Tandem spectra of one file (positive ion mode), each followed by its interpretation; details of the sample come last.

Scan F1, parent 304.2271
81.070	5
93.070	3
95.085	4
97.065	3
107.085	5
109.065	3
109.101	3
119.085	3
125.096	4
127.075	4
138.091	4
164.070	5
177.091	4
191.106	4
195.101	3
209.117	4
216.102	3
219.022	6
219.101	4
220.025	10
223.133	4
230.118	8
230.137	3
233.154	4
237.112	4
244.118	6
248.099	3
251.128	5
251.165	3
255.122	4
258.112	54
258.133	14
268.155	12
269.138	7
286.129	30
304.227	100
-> Best ion formula, uncertain: C19H30NO2+. It comes off at 5.9 min.

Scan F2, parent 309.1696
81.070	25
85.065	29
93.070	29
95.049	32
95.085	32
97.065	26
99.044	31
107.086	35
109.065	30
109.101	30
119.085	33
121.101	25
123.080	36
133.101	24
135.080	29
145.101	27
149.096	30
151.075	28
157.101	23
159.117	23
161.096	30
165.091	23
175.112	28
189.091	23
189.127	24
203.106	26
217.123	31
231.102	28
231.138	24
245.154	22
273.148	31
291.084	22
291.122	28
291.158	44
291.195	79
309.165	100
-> The ion is C17H25O5+. It comes off at 6.3 min.
Peak formulas, by exact mass: 273.148 C17H21O3+ | 245.154 C16H21O2+ | 231.138 C15H19O2+ | 231.102 C14H15O3+ | 217.123 C14H17O2+ | 203.106 C13H15O2+ | 189.127 C13H17O+ | 189.091 C12H13O2+ | 175.112 C12H15O+ | 165.091 C10H13O2+ | 161.096 C11H13O+ | 159.117 C12H15+ | 157.101 C12H13+ | 151.075 C9H11O2+ | 149.096 C10H13O+ | 119.085 C9H11+ | 109.101 C8H13+ | 109.065 C7H9O+ | 107.086 C8H11+ | 99.044 C5H7O2+ | 97.065 C6H9O+ | 95.085 C7H11+ | 95.049 C6H7O+ | 93.070 C7H9+ | 85.065 C5H9O+ | 81.070 C6H9+

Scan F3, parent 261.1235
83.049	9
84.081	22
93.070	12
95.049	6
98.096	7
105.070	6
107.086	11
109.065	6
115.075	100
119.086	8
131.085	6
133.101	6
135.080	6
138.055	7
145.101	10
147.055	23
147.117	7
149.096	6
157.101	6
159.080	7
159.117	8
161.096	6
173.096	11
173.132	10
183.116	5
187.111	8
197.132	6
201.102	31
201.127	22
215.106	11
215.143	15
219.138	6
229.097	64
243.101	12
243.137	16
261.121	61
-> Precursor loses CH4O to 229.097, C2H4O2 to 201.102. Fragments with one fitting formula: 173.132 C13H17+, 159.117 C12H15+, 157.101 C12H13+, 149.096 C10H13O+, 147.117 C11H15+, 138.055 C7H8NO2+, 131.085 C10H11+, 119.086 C9H11+, 115.075 C6H11O2+, 109.065 C7H9O+, 107.086 C8H11+, 105.070 C8H9+, 98.096 C6H12N+, 95.049 C6H7O+, 93.070 C7H9+, 84.081 C5H10N+, 83.049 C5H7O+. Possible markers: 84.081 (lysine or pipecolate immonium). It comes off at 6.5 min.

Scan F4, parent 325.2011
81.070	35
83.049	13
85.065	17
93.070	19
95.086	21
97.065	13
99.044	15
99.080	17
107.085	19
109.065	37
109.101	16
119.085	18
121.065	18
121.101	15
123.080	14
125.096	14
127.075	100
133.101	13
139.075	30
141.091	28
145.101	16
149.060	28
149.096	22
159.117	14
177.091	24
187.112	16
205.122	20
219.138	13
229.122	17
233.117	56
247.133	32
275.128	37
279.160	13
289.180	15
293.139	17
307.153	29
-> Ion C18H29O5+, likely [M+H]+ of C18H28O5; structure open. It comes off at 6.6 min.
Peak formulas, by exact mass: 289.180 C18H25O3+ | 279.160 C16H23O4+ | 247.133 C15H19O3+ | 229.122 C15H17O2+ | 219.138 C14H19O2+ | 205.122 C13H17O2+ | 177.091 C11H13O2+ | 159.117 C12H15+ | 149.096 C10H13O+ | 149.060 C9H9O2+ | 141.091 C8H13O2+ | 139.075 C8H11O2+ | 127.075 C7H11O2+ | 125.096 C8H13O+ | 121.065 C8H9O+ | 119.085 C9H11+ | 109.101 C8H13+ | 109.065 C7H9O+ | 107.085 C8H11+ | 99.080 C6H11O+ | 99.044 C5H7O2+ | 97.065 C6H9O+ | 95.086 C7H11+ | 93.070 C7H9+ | 85.065 C5H9O+ | 83.049 C5H7O+ | 81.070 C6H9+

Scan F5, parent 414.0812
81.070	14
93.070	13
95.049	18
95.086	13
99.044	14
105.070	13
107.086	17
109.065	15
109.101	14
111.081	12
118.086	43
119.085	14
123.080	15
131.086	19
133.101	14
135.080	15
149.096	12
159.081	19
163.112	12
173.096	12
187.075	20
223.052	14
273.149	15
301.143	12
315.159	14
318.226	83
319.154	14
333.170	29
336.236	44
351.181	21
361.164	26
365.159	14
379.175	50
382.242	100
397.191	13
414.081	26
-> Fragments with one fitting formula: 163.112 C11H15O+, 149.096 C10H13O+, 131.086 C10H11+, 119.085 C9H11+, 118.086 C5H12NO2+, 111.081 C7H11O+, 109.101 C8H13+, 109.065 C7H9O+, 107.086 C8H11+, 105.070 C8H9+, 99.044 C5H7O2+, 95.086 C7H11+, 95.049 C6H7O+, 93.070 C7H9+, 81.070 C6H9+. It comes off at 6.7 min.

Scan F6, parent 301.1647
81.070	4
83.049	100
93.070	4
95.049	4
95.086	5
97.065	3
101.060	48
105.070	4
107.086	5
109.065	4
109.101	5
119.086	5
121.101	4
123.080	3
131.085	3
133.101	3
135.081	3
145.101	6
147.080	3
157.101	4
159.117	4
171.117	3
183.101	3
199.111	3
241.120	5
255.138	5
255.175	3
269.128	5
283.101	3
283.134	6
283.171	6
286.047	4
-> Best ion formula, uncertain: C15H25O6+. It comes off at 7.4 min.
Structure candidates for C15H24O6 [M+H]+, most likely first: 4,8,12-triethyl-1,5,9-trioxacyclododecane-2,6,10-trione, CCC1CC(=O)OC(CC)CC(=O)OC(CC)CC(=O)O1 0.09 | 1,7,13-trioxacyclooctadecane-2,8,14-trione, O=C1CCCCOC(=O)CCCCOC(=O)CCCCO1 0.04 | not listed 0.87
Peak formulas, by exact mass: 119.086 C9H11+ | 109.101 C8H13+ | 109.065 C7H9O+ | 107.086 C8H11+ | 105.070 C8H9+ | 101.060 C5H9O2+ | 95.086 C7H11+ | 93.070 C7H9+ | 83.049 C5H7O+

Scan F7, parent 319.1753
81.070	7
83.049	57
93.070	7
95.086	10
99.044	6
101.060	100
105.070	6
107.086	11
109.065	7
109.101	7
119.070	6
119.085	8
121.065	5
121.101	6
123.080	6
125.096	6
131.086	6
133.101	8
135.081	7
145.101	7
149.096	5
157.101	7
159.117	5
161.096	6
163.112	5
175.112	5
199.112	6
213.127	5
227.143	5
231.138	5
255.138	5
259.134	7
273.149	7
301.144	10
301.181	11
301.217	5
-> Best ion formula, uncertain: C15H27O7+. It comes off at 7.4 min.
Peak formulas, by exact mass: 199.112 C14H15O+ | 175.112 C12H15O+ | 163.112 C11H15O+ | 161.096 C11H13O+ | 159.117 C12H15+ | 157.101 C12H13+ | 149.096 C10H13O+ | 131.086 C10H11+ | 125.096 C8H13O+ | 121.065 C8H9O+ | 119.085 C9H11+ | 119.070 C5H11O3+ | 109.101 C8H13+ | 109.065 C7H9O+ | 107.086 C8H11+ | 105.070 C8H9+ | 101.060 C5H9O2+ | 99.044 C5H7O2+ | 95.086 C7H11+ | 93.070 C7H9+ | 83.049 C5H7O+ | 81.070 C6H9+

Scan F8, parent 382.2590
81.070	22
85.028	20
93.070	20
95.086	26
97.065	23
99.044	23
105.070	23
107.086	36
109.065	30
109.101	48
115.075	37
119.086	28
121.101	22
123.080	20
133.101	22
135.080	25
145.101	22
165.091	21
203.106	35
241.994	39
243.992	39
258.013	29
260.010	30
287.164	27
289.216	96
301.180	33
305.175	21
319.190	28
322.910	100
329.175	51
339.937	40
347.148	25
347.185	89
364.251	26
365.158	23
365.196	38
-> Ion C21H36NO5+, likely [M+NH4]+ of C21H32O5; structure open. It comes off at 7.6 min.
Peak formulas, by exact mass: 319.190 C19H27O4+ | 305.175 C18H25O4+ | 301.180 C19H25O3+ | 289.216 C19H29O2+ | 287.164 C18H23O3+ | 203.106 C13H15O2+ | 165.091 C10H13O2+ | 119.086 C9H11+ | 115.075 C6H11O2+ | 109.101 C8H13+ | 109.065 C7H9O+ | 107.086 C8H11+ | 105.070 C8H9+ | 99.044 C5H7O2+ | 97.065 C6H9O+ | 95.086 C7H11+ | 93.070 C7H9+ | 85.028 C4H5O2+ | 81.070 C6H9+

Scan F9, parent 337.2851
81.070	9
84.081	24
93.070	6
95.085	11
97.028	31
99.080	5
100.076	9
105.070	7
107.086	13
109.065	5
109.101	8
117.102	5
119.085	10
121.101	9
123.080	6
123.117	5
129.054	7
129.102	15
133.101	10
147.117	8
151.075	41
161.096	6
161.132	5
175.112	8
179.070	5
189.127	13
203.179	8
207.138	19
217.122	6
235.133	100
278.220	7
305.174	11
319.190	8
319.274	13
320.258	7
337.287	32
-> Precursor loses H2O to 319.274. Fragments with one fitting formula: 161.132 C12H17+, 151.075 C9H11O2+, 147.117 C11H15+, 129.102 C6H13N2O+, 129.054 C6H9O3+, 123.117 C9H15+, 119.085 C9H11+, 109.101 C8H13+, 109.065 C7H9O+, 107.086 C8H11+, 105.070 C8H9+, 100.076 C5H10NO+, 99.080 C6H11O+, 97.028 C5H5O2+, 95.085 C7H11+, 93.070 C7H9+, 84.081 C5H10N+, 81.070 C6H9+. Possible markers: 84.081 (lysine or pipecolate immonium). It comes off at 7.9 min.

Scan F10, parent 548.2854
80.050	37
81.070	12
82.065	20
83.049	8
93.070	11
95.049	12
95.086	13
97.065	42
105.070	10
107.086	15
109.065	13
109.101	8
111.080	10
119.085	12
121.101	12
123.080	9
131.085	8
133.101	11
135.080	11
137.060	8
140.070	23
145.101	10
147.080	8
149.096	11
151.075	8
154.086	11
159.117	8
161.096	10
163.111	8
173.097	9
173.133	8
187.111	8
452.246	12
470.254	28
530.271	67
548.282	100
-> Fragments with one fitting formula: 173.133 C13H17+, 163.111 C11H15O+, 159.117 C12H15+, 154.086 C8H12NO2+, 149.096 C10H13O+, 147.080 C10H11O+, 140.070 C7H10NO2+, 137.060 C8H9O2+, 131.085 C10H11+, 119.085 C9H11+, 111.080 C7H11O+, 109.101 C8H13+, 109.065 C7H9O+, 107.086 C8H11+, 105.070 C8H9+, 97.065 C6H9O+, 95.086 C7H11+, 95.049 C6H7O+, 93.070 C7H9+, 83.049 C5H7O+, 82.065 C5H8N+, 81.070 C6H9+, 80.050 C5H6N+. It comes off at 8.2 min.

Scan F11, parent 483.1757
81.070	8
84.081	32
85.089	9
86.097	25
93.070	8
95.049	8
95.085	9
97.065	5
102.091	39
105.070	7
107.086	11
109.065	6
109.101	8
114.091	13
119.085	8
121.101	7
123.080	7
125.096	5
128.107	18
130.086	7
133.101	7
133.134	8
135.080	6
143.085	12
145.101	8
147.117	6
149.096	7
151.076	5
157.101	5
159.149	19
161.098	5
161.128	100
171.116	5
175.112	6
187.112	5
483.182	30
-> Fragments with one fitting formula: 161.128 C7H17N2O2+, 159.149 C8H19N2O+, 157.101 C12H13+, 151.076 C9H11O2+, 147.117 C11H15+, 143.085 C11H11+, 133.134 C6H17N2O+, 130.086 C6H12NO2+, 128.107 C7H14NO+, 125.096 C8H13O+, 119.085 C9H11+, 114.091 C6H12NO+, 109.101 C8H13+, 109.065 C7H9O+, 107.086 C8H11+, 105.070 C8H9+, 102.091 C5H12NO+, 97.065 C6H9O+, 95.085 C7H11+, 95.049 C6H7O+, 93.070 C7H9+, 86.097 C5H12N+, 84.081 C5H10N+, 81.070 C6H9+. Possible markers: 86.097 (leucine or isoleucine immonium), 84.081 (lysine or pipecolate immonium). Tentative formulas, best first: C25H27N2O8+ 0.13. It comes off at 8.5 min.

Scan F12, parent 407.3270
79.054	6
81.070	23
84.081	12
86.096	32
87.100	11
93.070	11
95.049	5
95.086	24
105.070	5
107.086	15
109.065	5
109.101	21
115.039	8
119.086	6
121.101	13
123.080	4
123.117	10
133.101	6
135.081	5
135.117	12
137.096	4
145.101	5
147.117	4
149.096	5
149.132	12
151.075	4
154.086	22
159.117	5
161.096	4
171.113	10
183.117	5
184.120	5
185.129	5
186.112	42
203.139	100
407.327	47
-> Tentative formulas, best first: C24H43N2O3+ 0.81. If right, neutral C24H42N2O3, [M+H]+. If C24H43N2O3+: assigned ions: 203.139 C9H19N2O3+, 186.112 C9H16NO3+, 185.129 C9H17N2O2+, 183.117 C14H15+, 171.113 C8H15N2O2+, 161.096 C11H13O+, 159.117 C12H15+, 154.086 C8H12NO2+, 149.132 C11H17+, 149.096 C10H13O+, 135.117 C10H15+, 123.117 C9H15+, 119.086 C9H11+, 115.039 C5H7O3+, 109.101 C8H13+, 109.065 C7H9O+, 107.086 C8H11+, 105.070 C8H9+, 95.086 C7H11+, 95.049 C6H7O+, 93.070 C7H9+, 86.096 C5H12N+, 84.081 C5H10N+, 81.070 C6H9+, 79.054 C6H7+. It comes off at 8.9 min.

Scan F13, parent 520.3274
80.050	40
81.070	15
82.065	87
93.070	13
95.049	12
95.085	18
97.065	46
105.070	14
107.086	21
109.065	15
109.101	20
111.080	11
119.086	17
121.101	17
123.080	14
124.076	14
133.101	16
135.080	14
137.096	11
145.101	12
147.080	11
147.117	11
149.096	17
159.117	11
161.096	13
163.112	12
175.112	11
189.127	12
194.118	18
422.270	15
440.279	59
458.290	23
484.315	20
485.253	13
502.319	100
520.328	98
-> The ion is C29H46NO7+. It comes off at 9.1 min.
Peak formulas, by exact mass: 520.328 C29H46NO7+ precursor | 458.290 C27H40NO5+ | 440.279 C27H38NO4+ | 422.270 C27H36NO3+ | 194.118 C11H16NO2+ | 189.127 C13H17O+ | 175.112 C12H15O+ | 163.112 C11H15O+ | 161.096 C11H13O+ | 159.117 C12H15+ | 149.096 C10H13O+ | 147.117 C11H15+ | 147.080 C10H11O+ | 137.096 C9H13O+ | 124.076 C7H10NO+ | 119.086 C9H11+ | 111.080 C7H11O+ | 109.101 C8H13+ | 109.065 C7H9O+ | 107.086 C8H11+ | 105.070 C8H9+ | 97.065 C6H9O+ | 95.085 C7H11+ | 95.049 C6H7O+ | 93.070 C7H9+ | 82.065 C5H8N+ | 81.070 C6H9+ | 80.050 C5H6N+

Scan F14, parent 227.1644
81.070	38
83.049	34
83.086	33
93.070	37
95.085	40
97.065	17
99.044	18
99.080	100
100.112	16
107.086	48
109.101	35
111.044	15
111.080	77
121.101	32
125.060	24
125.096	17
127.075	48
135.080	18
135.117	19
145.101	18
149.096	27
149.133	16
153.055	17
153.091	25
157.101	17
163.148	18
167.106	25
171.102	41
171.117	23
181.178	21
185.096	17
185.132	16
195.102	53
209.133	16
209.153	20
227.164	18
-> Ion C13H23O3+, likely [M+H]+ of C13H22O3; structure open. It comes off at 9.1 min.
Peak formulas, by exact mass: 227.164 C13H23O3+ precursor | 209.153 C13H21O2+ | 171.102 C9H15O3+ | 167.106 C10H15O2+ | 163.148 C12H19+ | 157.101 C12H13+ | 153.091 C9H13O2+ | 149.133 C11H17+ | 149.096 C10H13O+ | 135.117 C10H15+ | 127.075 C7H11O2+ | 125.096 C8H13O+ | 125.060 C7H9O2+ | 111.080 C7H11O+ | 111.044 C6H7O2+ | 109.101 C8H13+ | 107.086 C8H11+ | 99.080 C6H11O+ | 99.044 C5H7O2+ | 97.065 C6H9O+ | 95.085 C7H11+ | 93.070 C7H9+ | 83.086 C6H11+ | 83.049 C5H7O+ | 81.070 C6H9+

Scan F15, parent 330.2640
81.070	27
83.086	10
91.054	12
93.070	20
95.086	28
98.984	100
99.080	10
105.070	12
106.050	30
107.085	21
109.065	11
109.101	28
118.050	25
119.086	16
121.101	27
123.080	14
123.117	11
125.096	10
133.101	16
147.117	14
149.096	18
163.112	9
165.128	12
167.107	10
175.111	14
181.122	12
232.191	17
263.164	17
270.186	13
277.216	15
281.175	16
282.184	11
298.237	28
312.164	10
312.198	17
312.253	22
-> Best ion formula, uncertain: C18H36NO4+. It comes off at 9.3 min.
Peak formulas, by exact mass: 312.253 C18H34NO3+ | 298.237 C17H32NO3+ | 277.216 C18H29O2+ | 232.191 C12H26NO3+ | 181.122 C11H17O2+ | 175.111 C12H15O+ | 167.107 C10H15O2+ | 165.128 C11H17O+ | 163.112 C11H15O+ | 149.096 C10H13O+ | 147.117 C11H15+ | 125.096 C8H13O+ | 123.117 C9H15+ | 119.086 C9H11+ | 118.050 C4H8NO3+ | 109.101 C8H13+ | 109.065 C7H9O+ | 107.085 C8H11+ | 106.050 C3H8NO3+ | 105.070 C8H9+ | 99.080 C6H11O+ | 95.086 C7H11+ | 93.070 C7H9+ | 91.054 C7H7+ | 83.086 C6H11+ | 81.070 C6H9+

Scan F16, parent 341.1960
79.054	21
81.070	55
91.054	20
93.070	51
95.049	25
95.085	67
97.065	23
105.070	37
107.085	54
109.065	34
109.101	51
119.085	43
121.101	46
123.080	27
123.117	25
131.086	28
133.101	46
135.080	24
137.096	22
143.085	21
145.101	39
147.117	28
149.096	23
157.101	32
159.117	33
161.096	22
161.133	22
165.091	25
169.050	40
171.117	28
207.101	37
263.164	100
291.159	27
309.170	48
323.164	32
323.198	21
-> Best ion formula, uncertain: C18H29O6+. It comes off at 9.4 min.
Peak formulas, by exact mass: 309.170 C17H25O5+ | 291.159 C17H23O4+ | 263.164 C16H23O3+ | 207.101 C12H15O3+ | 171.117 C13H15+ | 169.050 C8H9O4+ | 165.091 C10H13O2+ | 161.133 C12H17+ | 161.096 C11H13O+ | 159.117 C12H15+ | 157.101 C12H13+ | 149.096 C10H13O+ | 147.117 C11H15+ | 143.085 C11H11+ | 137.096 C9H13O+ | 131.086 C10H11+ | 123.117 C9H15+ | 119.085 C9H11+ | 109.101 C8H13+ | 109.065 C7H9O+ | 107.085 C8H11+ | 105.070 C8H9+ | 97.065 C6H9O+ | 95.085 C7H11+ | 95.049 C6H7O+ | 93.070 C7H9+ | 91.054 C7H7+ | 81.070 C6H9+ | 79.054 C6H7+

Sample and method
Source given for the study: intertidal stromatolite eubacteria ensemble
MS platform: Q Exactive
Sample metadata: setting: stromatolite barrage pool; method: C18 reverse phase, positive ESI, Q Exactive; material: pool water (dissolved organic matter); extract: methanol (100%); site: S7
Project: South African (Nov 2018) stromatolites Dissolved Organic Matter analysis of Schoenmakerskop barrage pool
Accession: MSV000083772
